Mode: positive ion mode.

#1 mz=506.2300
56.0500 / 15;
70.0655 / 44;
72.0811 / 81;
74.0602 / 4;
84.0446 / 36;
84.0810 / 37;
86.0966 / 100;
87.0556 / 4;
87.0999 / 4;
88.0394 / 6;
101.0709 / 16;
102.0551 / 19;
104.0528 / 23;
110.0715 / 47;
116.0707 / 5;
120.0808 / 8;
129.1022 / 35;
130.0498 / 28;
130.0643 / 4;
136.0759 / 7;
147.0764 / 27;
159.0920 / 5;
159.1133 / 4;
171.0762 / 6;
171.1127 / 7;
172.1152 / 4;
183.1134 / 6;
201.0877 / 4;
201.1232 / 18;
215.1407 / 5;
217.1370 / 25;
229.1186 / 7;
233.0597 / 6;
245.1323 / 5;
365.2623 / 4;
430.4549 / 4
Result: Ion formula probably C20H36N5O8S+. This ion alone may not settle the call. Retention time: 118 s.

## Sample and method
Species: Mus musculus
Mass spectrometer: Q Exactive
This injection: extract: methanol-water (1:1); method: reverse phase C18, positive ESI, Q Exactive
Study: ABX 3D Mouse Plates 1-16
